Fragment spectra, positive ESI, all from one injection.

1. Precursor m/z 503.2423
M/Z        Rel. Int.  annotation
148.0090   1.000
503.2422   0.382      precursor
444.1680   0.243      C18H31NNaO8S+
319.1569   0.197
374.1653   0.123
342.1347   0.116      C14H25NNaO5S+
234.1521   0.109
501.2993   0.099
144.1068   0.096
445.1760   0.095
501.2281   0.072
180.1050   0.069      C7H18NO2S+
500.2914   0.058
149.0135   0.052
343.1331   0.049
365.1538   0.048      C18H25N2O4S+
166.0934   0.048
360.1483   0.045
136.0438   0.044      C4H10NO2S+
383.1740   0.043      C16H31O8S+
318.1693   0.042
379.1559   0.041
130.0905   0.041
371.1183   0.040
287.1066   0.040
ID: Likely formula C21H40N2O8S ([M+Na]+, ion C21H40N2NaO8S+). A better scan would help confirm this. RT 3.8 min.
Candidates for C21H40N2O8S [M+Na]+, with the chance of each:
  C[N+](C)(C)CC(CC(=O)[O-])OC(=O)CCCCCCCCCCC(=O)NCCS(=O)(=O)O (in silico) 0.18
  something else 0.82

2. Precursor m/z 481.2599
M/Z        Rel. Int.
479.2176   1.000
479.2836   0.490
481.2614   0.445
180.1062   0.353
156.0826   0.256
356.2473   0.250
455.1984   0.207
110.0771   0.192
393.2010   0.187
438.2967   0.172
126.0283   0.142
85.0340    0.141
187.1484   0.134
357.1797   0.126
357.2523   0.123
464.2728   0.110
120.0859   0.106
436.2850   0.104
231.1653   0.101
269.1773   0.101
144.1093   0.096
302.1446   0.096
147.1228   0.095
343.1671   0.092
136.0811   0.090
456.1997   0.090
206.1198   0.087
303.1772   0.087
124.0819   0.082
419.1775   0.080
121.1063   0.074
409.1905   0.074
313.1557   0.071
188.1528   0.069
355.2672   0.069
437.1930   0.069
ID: The ion is C21H41N2O8S+. A better scan would help confirm this. RT 3.9 min.

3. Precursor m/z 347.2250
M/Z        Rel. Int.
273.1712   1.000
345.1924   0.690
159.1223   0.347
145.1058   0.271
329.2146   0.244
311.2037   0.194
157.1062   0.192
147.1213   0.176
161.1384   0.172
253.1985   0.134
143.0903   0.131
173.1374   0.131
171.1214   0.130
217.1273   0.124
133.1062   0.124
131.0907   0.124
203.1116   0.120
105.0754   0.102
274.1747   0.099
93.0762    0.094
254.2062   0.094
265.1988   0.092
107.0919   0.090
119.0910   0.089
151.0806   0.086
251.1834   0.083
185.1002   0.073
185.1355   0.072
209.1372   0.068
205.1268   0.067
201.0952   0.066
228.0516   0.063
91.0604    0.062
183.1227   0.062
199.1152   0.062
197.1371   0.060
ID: The ion is C21H31O4+. Some main peaks are unassigned, so the spectrum may be mixed. RT 4.0 min.

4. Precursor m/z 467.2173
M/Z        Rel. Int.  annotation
467.2181   1.000      precursor
156.0819   0.620      C11H10N+
110.0769   0.344
465.2384   0.095
157.0854   0.062
385.1724   0.059      C19H26N2NaO5+
403.1804   0.046
377.1428   0.044
421.1965   0.041
452.1949   0.033
464.2229   0.030
84.0876    0.030
367.1679   0.029
254.0752   0.028
130.0919   0.028
304.2012   0.027
357.1776   0.027      C18H26N2NaO4+
361.1489   0.027      C23H21O4+
386.1751   0.027
145.1066   0.025
ID: Ion formula probably C24H32N2NaO6+. Another ion of the same compound would help confirm this. RT 4.0 min.

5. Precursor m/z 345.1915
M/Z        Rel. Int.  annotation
273.1710   1.000      C18H25S+
345.1917   0.820      precursor
274.1743   0.110
ID: Ion formula probably C21H29O2S+. A better scan would help confirm this. RT 4.0 min.
Candidates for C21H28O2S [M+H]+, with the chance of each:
  CC(=O)C1CCC2C3CC4SCC5(CCC(=O)C=C45)C3CCC12C 0.25
  CC(=O)C1CCC2C3CC4=C5CC(=O)CCC5(CS4)C3CCC12C 0.05
  something else 0.70

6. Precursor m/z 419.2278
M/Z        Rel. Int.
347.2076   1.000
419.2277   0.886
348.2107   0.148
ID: Likely formula C18H36O9 ([M+Na]+, ion C18H36NaO9+). RT 4.0 min.
Candidates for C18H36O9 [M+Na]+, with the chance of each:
  CCCOCCOCCOCCOCCOCCOCCOCCC(=O)O 0.06
  O=C(O)CCOCCCOCCCOCCCOCCCOCC(O)CO (in silico) 0.04
  CC(C)OCCOCCOCCOCCOCCOCCOCCC(=O)O 0.04
  COCCOCCOCCOCCOCCCOCCCOCCC(=O)O (in silico) 0.03
  something else 0.83

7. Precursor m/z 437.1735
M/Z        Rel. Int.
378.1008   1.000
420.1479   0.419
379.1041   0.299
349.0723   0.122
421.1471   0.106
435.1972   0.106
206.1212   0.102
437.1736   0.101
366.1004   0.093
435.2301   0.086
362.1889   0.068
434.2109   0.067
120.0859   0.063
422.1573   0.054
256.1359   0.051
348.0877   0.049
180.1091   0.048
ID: Precursor loses NH3 to 420.1479, C3H9N to 378.1008. Candidate ion formulas, none certain: C16H29N4O8S+, score 0.08. RT 4.0 min.

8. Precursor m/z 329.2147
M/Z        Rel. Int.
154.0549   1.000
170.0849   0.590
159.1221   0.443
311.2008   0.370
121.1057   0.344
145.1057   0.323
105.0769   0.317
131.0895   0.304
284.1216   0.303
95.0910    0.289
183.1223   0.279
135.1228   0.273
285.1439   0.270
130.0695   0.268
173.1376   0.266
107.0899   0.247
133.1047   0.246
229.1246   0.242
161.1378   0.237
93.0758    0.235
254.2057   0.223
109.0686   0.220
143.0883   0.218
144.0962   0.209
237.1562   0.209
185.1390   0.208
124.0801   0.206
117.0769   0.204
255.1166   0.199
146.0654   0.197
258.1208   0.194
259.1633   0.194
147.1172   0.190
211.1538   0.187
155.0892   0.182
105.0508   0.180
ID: The ion is C21H29O3+. A better scan would help confirm this. Some main peaks are unassigned, so the spectrum may be mixed. RT 4.0 min.

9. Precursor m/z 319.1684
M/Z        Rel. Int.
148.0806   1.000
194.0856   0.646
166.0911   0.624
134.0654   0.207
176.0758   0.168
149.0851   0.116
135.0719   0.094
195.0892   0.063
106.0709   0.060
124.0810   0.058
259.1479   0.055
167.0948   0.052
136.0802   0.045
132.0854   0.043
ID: The ion is C17H23N2O4+. A better scan would help confirm this. Some main peaks are unassigned, so the spectrum may be mixed. RT 4.0 min.

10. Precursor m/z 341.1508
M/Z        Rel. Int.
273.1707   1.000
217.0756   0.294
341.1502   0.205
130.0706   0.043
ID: Ion formula probably C17H22N2NaO4+. Another ion of the same compound would help confirm this. Some main peaks are unassigned, so the spectrum may be mixed. RT 4.0 min.

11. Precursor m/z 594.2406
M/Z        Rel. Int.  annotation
462.2698   1.000
478.2639   0.685
335.2408   0.524
337.2555   0.490
460.2533   0.445      C22H38NO9+
208.0685   0.294
463.2729   0.277
126.0273   0.256
227.1470   0.217      C13H23OS+
479.2667   0.202
319.2461   0.157
353.2502   0.157
336.2434   0.145
480.2770   0.144
461.2564   0.129
338.2596   0.101
317.2285   0.091      C24H29+
253.1619   0.082
199.1530   0.079      C12H23S+
209.1371   0.077      C13H21S+
591.2625   0.075
378.1750   0.065
229.1649   0.060      C13H25OS+
352.1597   0.056
225.1695   0.053      C14H25S+
159.1199   0.050      C9H19S+
592.2611   0.050
227.1828   0.048
185.1364   0.048      C11H21S+
354.2534   0.047
213.1681   0.045      C13H25S+
464.2733   0.044
ID: Ion formula probably C26H44NO10S2+. Class: Steroids and steroid derivatives. RT 4.1 min.
Candidates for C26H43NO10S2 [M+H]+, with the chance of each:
  CC(CCC(=O)NCCS(=O)(=O)O)C1CCC2C3C(O)C=C4CC(OS(=O)(=O)O)CCC4(C)C3CC(O)C12C 0.30
  something else 0.70

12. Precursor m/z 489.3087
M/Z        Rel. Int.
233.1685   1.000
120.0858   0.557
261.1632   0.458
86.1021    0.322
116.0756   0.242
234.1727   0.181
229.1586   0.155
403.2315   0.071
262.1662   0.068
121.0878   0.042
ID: Likely formula C26H40N4O5 ([M+H]+, ion C26H41N4O5+). Some main peaks are unassigned, so the spectrum may be mixed. RT 4.1 min.

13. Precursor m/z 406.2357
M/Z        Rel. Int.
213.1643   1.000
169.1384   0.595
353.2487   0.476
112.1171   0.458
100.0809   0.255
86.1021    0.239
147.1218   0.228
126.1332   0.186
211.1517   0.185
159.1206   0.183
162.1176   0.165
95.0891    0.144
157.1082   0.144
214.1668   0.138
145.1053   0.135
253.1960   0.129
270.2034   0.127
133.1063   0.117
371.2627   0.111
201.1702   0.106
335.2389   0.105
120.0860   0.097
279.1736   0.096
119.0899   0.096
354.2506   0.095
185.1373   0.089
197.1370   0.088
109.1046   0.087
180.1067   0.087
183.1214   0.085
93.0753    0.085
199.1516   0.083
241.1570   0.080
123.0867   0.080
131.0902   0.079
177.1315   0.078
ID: Ion formula probably C21H32N3O5+. A better scan would help confirm this. Some main peaks are unassigned, so the spectrum may be mixed. RT 4.1 min.

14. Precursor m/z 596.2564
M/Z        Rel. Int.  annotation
462.2690   1.000      C22H40NO9+
337.2554   0.465
463.2724   0.300
126.0268   0.151
319.2446   0.143
208.0677   0.140
338.2590   0.127
227.1469   0.123      C13H23OS+
478.2633   0.096
464.2716   0.076
335.2401   0.074
199.1517   0.066      C12H23S+
480.2785   0.066
460.2524   0.062
209.1362   0.057      C13H21S+
213.1675   0.055      C13H25S+
159.1221   0.042      C9H19S+
227.1836   0.042      C14H27S+
320.2486   0.041
ID: Tentatively 3-Sulfocholyltaurine, CC(CCC(=O)NCCS(=O)(=O)O)C1CCC2C3C(O)CC4CC(OS(=O)(=O)O)CCC4(C)C3CC(O)C12C or a related isomer (C26H45NO10S2, [M+H]+). RT 4.1 min.
Candidates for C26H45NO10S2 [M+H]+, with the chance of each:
  3-Sulfocholyltaurine, CC(CCC(=O)NCCS(=O)(=O)O)C1CCC2C3C(O)CC4CC(OS(=O)(=O)O)CCC4(C)C3CC(O)C12C 0.40
  CC(CCC(=O)NCCS(=O)(=O)O)C1CCC2C3C(OS(=O)(=O)O)CC4CC(O)CCC4(C)C3CC(O)C12C 0.13
  CC(CCC(=O)NCCS(=O)(=O)O)C1CCC2C3C(OS(=O)(=O)O)C(O)C4CC(O)CCC4(C)C3CCC12C 0.06
  something else 0.41

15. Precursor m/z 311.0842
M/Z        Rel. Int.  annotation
156.0815   1.000      C11H10N+
108.0497   0.404      C3H10NOS+
156.0160   0.399
92.0551    0.240
311.0848   0.183      precursor
154.0656   0.128
245.1070   0.125      C12H13N4O2+
173.0630   0.092
155.0731   0.073
218.0272   0.072
157.0849   0.067
230.0834   0.055
127.0547   0.042      C10H7+
ID: Likely Sulfadimethoxine, COc1cc(NS(=O)(=O)c2ccc(N)cc2)nc(OC)n1 (C12H14N4O4S, [M+H]+). RT 4.1 min.
Candidates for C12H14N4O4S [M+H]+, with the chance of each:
  Sulfadimethoxine, COc1cc(NS(=O)(=O)c2ccc(N)cc2)nc(OC)n1 0.77
  sulphamoprine, COc1cc(OC)nc(NS(=O)(=O)c2ccc(N)cc2)n1 0.09
  Sulfadoxine, COc1ncnc(NS(=O)(=O)c2ccc(N)cc2)c1OC 0.05
  something else 0.09

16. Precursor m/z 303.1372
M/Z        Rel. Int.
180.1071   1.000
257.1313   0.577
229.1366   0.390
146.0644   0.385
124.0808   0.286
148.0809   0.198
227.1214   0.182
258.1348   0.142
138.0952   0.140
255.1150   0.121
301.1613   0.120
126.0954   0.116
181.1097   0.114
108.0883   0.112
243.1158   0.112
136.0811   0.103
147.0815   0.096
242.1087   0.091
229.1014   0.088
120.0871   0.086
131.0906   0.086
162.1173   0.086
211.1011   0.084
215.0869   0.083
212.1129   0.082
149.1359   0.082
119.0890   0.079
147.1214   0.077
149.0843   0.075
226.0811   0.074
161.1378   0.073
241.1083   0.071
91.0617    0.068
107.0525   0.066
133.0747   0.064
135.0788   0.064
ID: The ion is C16H19N2O4+. A better scan would help confirm this. Some main peaks are unassigned, so the spectrum may be mixed. RT 4.2 min.

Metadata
Species: Mus musculus
Instrument: impact
Sample: treatment: Trypanosoma cruzi infection (CL+Luc); health: Chagas disease (infected); extract: 50% methanol; infection phase: post; time: day 21 post-infection; material: feces; latitude and longitude as deposited: 32.84 N, 117.26 W; method: LC-MS C18 positive ESI, maXis Impact
